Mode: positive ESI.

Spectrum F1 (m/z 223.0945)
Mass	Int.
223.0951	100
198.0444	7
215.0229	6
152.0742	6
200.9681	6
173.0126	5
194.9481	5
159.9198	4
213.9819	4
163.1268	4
Ion formula probably C10H16NaO4+. This scan alone may not settle the call. RT 87 s.

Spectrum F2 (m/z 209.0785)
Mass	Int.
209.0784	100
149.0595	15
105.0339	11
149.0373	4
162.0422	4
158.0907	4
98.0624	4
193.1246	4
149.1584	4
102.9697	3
Ion formula probably C9H14NaO4+. This scan alone may not settle the call. RT 131 s.

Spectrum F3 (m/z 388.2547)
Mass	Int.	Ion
371.2267	100	C16H35O9+ loss of NH3
133.0869	25
89.0589	16	C4H9O2+ from *CCOCCO
388.2589	16
372.2229	12	C15H34NO9+ loss of CH4
217.0737	8
221.1379	7
283.1744	7	C12H27O7+ from *OCCOCCOCCOCCOCCOCCO
315.0559	7
341.8173	6
Likely Octaethylene glycol, OCCOCCOCCOCCOCCOCCOCCOCCO (C16H34O9, [M+NH4]+). This scan alone may not settle the call. RT 138 s.
Possible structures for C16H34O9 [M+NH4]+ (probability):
- Octaethylene glycol, OCCOCCOCCOCCOCCOCCOCCOCCO, p=0.78
- other, p=0.22

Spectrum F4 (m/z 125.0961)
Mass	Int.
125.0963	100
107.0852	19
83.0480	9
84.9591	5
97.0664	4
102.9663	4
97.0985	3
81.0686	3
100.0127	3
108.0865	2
Ion formula C8H13O+; adduct and structure open. This scan alone may not settle the call. RT 56 s.

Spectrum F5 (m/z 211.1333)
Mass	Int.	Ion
149.0596	100	C9H9O2+ loss of C3H10O
105.0332	23	C7H5O+ loss of C5H14O2
150.0603	15
169.1253	9
153.0910	6	C9H13O2+ loss of C3H6O
151.1059	5
175.1136	5
113.8736	4
122.0283	4
195.0773	4
C12H19O3+; most likely C12H18O3 as [M+H]+. No structure assigned. This scan alone may not settle the call. RT 125 s.
Possible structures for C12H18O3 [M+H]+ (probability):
- CC(=O)C=CC1C2(C)CC(O)CC1(C)O2, p=0.10
- other, p=0.90

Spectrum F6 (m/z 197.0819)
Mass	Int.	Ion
151.0390	100	C8H7O3+ loss of C2H6O
197.0818	55	precursor
179.0693	28	C10H11O3+ loss of H2O
125.0587	17	C7H9O2+ loss of C3H4O2
152.0394	11
89.0575	10
153.0535	9	C8H9O3+ loss of C2H4O
105.0312	9
151.0763	8
181.0844	7
Tentatively beta-Hydroxypropiovanillone, COc1cc(C(=O)CCO)ccc1O (C10H12O4, [M+H]+). Class: Organooxygen compounds. RT 117 s.
Possible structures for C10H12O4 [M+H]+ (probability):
- beta-Hydroxypropiovanillone, COc1cc(C(=O)CCO)ccc1O, p=0.55
- 3-hydroxy-1-(3-hydroxy-4-methoxyphenyl)propan-1-one, COc1ccc(C(=O)CCO)cc1O, p=0.03
- other, p=0.42

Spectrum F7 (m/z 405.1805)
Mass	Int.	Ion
245.0691	100	C13H11NO4+•
263.0796	84
217.0755	48	C15H9N2+ loss of C9H16O4
359.1707	25
199.0640	19
157.0141	12
163.0787	9
235.0830	8
341.1670	7
245.0248	7
Ion formula probably C24H25N2O4+. This scan alone may not settle the call. RT 58 s.

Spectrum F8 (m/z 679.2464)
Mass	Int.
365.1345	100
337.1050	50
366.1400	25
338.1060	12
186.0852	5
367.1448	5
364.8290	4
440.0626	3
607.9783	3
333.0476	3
C35H35N8O5S+; most likely C35H34N8O5S as [M+H]+. No structure assigned. This scan alone may not settle the call. RT 81 s.
Possible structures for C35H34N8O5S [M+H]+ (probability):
- [C-]#[N+]C(=Cc1cc2c(s1)-c1ccc(N(C)CCOC(=O)NCc3ccc(COc4nc(N)nc5nc[nH]c45)cc3)cc1C2(C)C)C(=O)OC, p=0.19
- COC(=O)C(C#N)=Cc1cc2c(s1)-c1ccc(N(C)CCOC(=O)NCc3ccc(COc4nc(N)nc5nc[nH]c45)cc3)cc1C2(C)C, p=0.07
- other, p=0.74

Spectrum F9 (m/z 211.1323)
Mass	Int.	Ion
149.0603	100	C9H9O2+ loss of C3H10O
105.0340	55	C7H5O+ loss of C5H14O2
150.0630	13
211.1324	12	precursor
99.0465	12
169.1283	9
163.0325	9
191.0834	8
193.1580	7
125.9833	7
C12H19O3+; most likely C12H18O3 as [M+H]+. No structure assigned. This scan alone may not settle the call. RT 117 s.
Possible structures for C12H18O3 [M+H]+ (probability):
- CC(=O)C=CC1C2(C)CC(O)CC1(C)O2, p=0.10
- other, p=0.90

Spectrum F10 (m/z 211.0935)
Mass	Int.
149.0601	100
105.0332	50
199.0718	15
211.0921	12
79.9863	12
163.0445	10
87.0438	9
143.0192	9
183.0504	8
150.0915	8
Ion formula probably C9H16NaO4+. This scan alone may not settle the call. RT 110 s.

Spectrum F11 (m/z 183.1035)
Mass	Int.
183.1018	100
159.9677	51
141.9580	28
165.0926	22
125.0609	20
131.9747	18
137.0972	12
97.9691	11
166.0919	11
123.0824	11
Reads as inorganic or metal-containing ion. This scan alone may not settle the call. RT 89 s.

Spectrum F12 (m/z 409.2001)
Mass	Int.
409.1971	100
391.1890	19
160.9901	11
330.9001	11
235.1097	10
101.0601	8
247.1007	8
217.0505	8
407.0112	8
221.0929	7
Ion formula probably C23H30NaO5+. This scan alone may not settle the call. RT 129 s.

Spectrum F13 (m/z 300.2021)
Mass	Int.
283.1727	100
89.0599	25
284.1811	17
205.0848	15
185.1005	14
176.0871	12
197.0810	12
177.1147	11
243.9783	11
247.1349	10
Ion formula probably C12H30NO7+. This scan alone may not settle the call. RT 108 s.

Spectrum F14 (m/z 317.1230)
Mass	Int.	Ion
149.0600	100	C9H9O2+ loss of C5H12O6
209.0803	16	C11H13O4+ loss of C3H8O4
197.0829	14
150.0621	13
227.0899	10	C11H15O5+ loss of C3H6O3
281.1001	9	C14H17O6+ loss of 2 H2O
105.0335	7	C7H5O+
182.0576	5
194.0593	5
263.0917	5	C14H15O5+ loss of 3 H2O
Ion formula probably C14H21O8+. Possibly formed in the source. RT 121 s.

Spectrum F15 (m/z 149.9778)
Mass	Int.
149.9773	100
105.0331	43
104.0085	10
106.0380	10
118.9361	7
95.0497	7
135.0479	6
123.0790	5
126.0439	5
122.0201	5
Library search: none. No formula scored well. Mass differences fit CH5N to 118.9361. RT 86 s.

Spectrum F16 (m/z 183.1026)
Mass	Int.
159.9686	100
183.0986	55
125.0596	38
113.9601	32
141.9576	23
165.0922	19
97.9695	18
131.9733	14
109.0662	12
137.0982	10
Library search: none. No formula scored well. Mass differences fit H2O to 165.0922, CH2O2 to 137.0982. By mass alone: 125.0596 C7H9O2+. RT 88 s.

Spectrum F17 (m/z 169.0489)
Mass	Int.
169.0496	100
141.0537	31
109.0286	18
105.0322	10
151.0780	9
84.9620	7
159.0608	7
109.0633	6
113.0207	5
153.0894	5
Ion formula probably C8H9O4+. RT 95 s.

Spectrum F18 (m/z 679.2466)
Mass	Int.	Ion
365.1370	100
337.1044	63
366.1417	28
338.0963	6
213.2166	5
243.9377	4
247.0743	4
264.1163	4	C13H18N3OS+
412.4227	4
454.7342	4
C35H35N8O5S+; most likely C35H34N8O5S as [M+H]+. No structure assigned. This scan alone may not settle the call. RT 83 s.
Possible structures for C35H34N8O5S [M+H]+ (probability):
- [C-]#[N+]C(=Cc1cc2c(s1)-c1ccc(N(C)CCOC(=O)NCc3ccc(COc4nc(N)nc5nc[nH]c45)cc3)cc1C2(C)C)C(=O)OC, p=0.22
- COC(=O)C(C#N)=Cc1cc2c(s1)-c1ccc(N(C)CCOC(=O)NCc3ccc(COc4nc(N)nc5nc[nH]c45)cc3)cc1C2(C)C, p=0.08
- other, p=0.70

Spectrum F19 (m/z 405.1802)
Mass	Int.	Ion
263.0808	100	C16H11N2O2+ loss of C8H14O2
245.0695	91	C16H9N2O+ loss of C8H16O3
217.0748	59	C15H9N2+ loss of C9H16O4
199.0618	45	C12H9NO2+•
359.1783	42
129.0183	26	C5H5O4+
235.0856	20	C15H11N2O+ loss of C9H14O3
227.0571	9
263.0186	9
341.1623	8
Ion formula probably C24H25N2O4+. This scan alone may not settle the call. RT 57 s.

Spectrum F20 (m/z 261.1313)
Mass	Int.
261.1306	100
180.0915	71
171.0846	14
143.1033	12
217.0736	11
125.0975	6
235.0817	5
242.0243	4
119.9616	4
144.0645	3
Ion formula probably C10H22NaO6+. Another ion of the same compound would help confirm this. RT 58 s.

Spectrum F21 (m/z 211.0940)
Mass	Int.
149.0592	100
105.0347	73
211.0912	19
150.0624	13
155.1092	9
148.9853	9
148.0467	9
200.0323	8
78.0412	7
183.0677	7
Ion formula probably C9H16NaO4+. This scan alone may not settle the call. RT 113 s.

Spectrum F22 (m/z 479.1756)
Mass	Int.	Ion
227.0905	100	C11H15O5+
209.0810	84	C11H13O4+
185.0804	61	C9H13O4+
281.1031	61	C14H17O6+ loss of C6H14O7
194.0567	51	C10H10O4+•
197.0799	35	C10H13O4+
133.0520	33
195.0691	25
184.0690	21
115.0382	20	C5H7O3+
Likely Kelampayoside A, COc1cc(OC2OC(COC3OCC(O)(CO)C3O)C(O)C(O)C2O)cc(OC)c1OC or a close isomer (C20H30O13, [M+H]+). Class: Organooxygen compounds. RT 121 s.
Possible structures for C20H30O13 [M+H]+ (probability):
- Kelampayoside A, COc1cc(OC2OC(COC3OCC(O)(CO)C3O)C(O)C(O)C2O)cc(OC)c1OC, p=0.23
- COc1cc(OC2OC(COC3OCC(O)C(O)C3O)C(O)C(O)C2O)cc(OC)c1OC, p=0.03
- other, p=0.74

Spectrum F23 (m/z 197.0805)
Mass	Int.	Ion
197.0798	100	precursor
151.0398	49	C8H7O3+ loss of C2H6O
179.0711	35	C10H11O3+ loss of H2O
125.0592	22	C7H9O2+ loss of C3H4O2
105.0337	4	C7H5O+ loss of C3H8O3
124.0354	3
195.0515	3
153.0905	3	C9H13O2+ loss of CO2
137.0599	3	C8H9O2+ loss of C2H4O2
172.9519	3
C10H13O4+; most likely C10H12O4 as [M+H]+. No structure assigned. This scan alone may not settle the call. RT 118 s.
Possible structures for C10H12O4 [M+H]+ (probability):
- beta-Hydroxypropiovanillone, COc1cc(C(=O)CCO)ccc1O, p=0.31
- Ethyl vanillate, CCOC(=O)c1ccc(O)c(OC)c1, p=0.07
- 2,4'-dihydroxy-3'-methoxypropiophenone, COc1cc(C(=O)C(C)O)ccc1O, p=0.03
- other, p=0.59

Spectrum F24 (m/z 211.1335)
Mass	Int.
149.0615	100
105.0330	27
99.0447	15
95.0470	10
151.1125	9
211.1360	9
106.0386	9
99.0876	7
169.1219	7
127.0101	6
Ion formula C12H19O3+; adduct and structure open. This scan alone may not settle the call. Much of the strong signal is not assigned to this ion. RT 129 s.

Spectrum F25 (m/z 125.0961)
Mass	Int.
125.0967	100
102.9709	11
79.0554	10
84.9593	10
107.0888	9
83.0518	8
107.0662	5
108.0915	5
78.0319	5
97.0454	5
Ion formula probably C8H13O+. RT 56 s.

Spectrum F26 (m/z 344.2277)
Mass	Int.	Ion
163.0749	100	C10H11O2+ loss of C4H23NO6
327.2023	39	C14H31O8+ loss of NH3
105.0358	21
133.0844	12
328.2055	12
89.0623	11
164.0758	10
327.1418	8
165.0905	6	C10H13O2+ loss of C4H21NO6
106.0352	6
Tentatively heptaethylene glycol, OCCOCCOCCOCCOCCOCCOCCO (C14H30O8, [M+NH4]+). This scan alone may not settle the call. RT 128 s.
Possible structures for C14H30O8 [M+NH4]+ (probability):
- heptaethylene glycol, OCCOCCOCCOCCOCCOCCOCCO, p=0.52
- other, p=0.48

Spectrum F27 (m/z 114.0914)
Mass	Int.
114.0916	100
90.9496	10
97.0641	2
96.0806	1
C6H12NO+; most likely C6H11NO as [M+H]+. No structure assigned. RT 60 s.

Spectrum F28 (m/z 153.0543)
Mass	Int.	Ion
153.0541	100	precursor
125.0592	48	C7H9O2+ loss of CO
93.0342	22	C6H5O+ loss of C2H4O2
111.0441	16	C6H7O2+ loss of C2H2O
93.0716	10
131.0354	6
123.0368	5
109.0626	4
91.0535	4	C7H7+ loss of CH2O3
109.0307	4
C8H9O3+; most likely C8H8O3 as [M+H]+. No structure assigned. This scan alone may not settle the call. RT 132 s.
Possible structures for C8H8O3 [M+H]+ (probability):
- Vanillin, COc1cc(C=O)ccc1O, p=0.24
- 3-Methylsalicylic acid, Cc1cccc(C(=O)O)c1O, p=0.05
- other, p=0.71

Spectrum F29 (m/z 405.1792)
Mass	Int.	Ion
245.0678	100	C13H11NO4+•
263.0797	87	C16H11N2O2+ loss of C8H14O2
217.0732	76	C12H11NO3+•
199.0629	34	C12H9NO2+•
359.1722	34
218.0805	22	C12H12NO3+ loss of C12H13NO
235.0863	18	C15H11N2O+ loss of C9H14O3
185.0829	16	C12H11NO+•
181.0502	14	C9H9O4+
264.0858	12
Ion formula probably C24H25N2O4+. This scan alone may not settle the call. RT 58 s.

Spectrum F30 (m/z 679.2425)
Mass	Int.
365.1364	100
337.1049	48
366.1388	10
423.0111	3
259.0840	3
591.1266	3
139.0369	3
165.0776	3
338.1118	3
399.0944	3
Ion formula probably C35H35N8O5S+. This scan alone may not settle the call. RT 93 s.
Possible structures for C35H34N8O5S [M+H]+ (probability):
- [C-]#[N+]C(=Cc1cc2c(s1)-c1ccc(N(C)CCOC(=O)NCc3ccc(COc4nc(N)nc5nc[nH]c45)cc3)cc1C2(C)C)C(=O)OC, p=0.19
- COC(=O)C(C#N)=Cc1cc2c(s1)-c1ccc(N(C)CCOC(=O)NCc3ccc(COc4nc(N)nc5nc[nH]c45)cc3)cc1C2(C)C, p=0.07
- other, p=0.74

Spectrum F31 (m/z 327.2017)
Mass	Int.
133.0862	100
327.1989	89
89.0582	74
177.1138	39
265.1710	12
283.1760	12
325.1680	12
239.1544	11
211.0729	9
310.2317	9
heptaethylene glycol, OCCOCCOCCOCCOCCOCCOCCO; C14H30O8, [M+H]+. No standard was run. RT 127 s.

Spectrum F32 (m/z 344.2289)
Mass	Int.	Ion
327.2013	100	C14H31O8+ loss of NH3
163.0751	90	C10H11O2+ loss of C4H23NO6
89.0599	31	C4H9O2+ from *CCOCCO
133.0848	27	C6H13O3+ from *CCOCCOCCO
105.0335	23	C7H5O+
177.1130	15
328.2090	12
344.2284	10	precursor
164.0830	7
239.1503	6
Likely heptaethylene glycol, OCCOCCOCCOCCOCCOCCOCCO (C14H30O8, [M+NH4]+). Class: Organooxygen compounds. RT 127 s.
Possible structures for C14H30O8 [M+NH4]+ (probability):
- heptaethylene glycol, OCCOCCOCCOCCOCCOCCOCCO, p=0.84
- other, p=0.16

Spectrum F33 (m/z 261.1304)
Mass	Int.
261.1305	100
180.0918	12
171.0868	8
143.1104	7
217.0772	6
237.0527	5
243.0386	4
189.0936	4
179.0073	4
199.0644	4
Ion formula probably C10H22NaO6+. Another ion of the same compound would help confirm this. RT 60 s.

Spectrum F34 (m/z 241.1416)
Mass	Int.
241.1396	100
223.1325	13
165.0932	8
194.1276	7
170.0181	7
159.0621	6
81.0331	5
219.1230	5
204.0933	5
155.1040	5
Ion formula probably C11H22NaO4+. This scan alone may not settle the call. RT 129 s.

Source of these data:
Organism or sample type: Homo sapiens
MS platform: maXis
Material: feces
Title: Danone fermentation study
MassIVE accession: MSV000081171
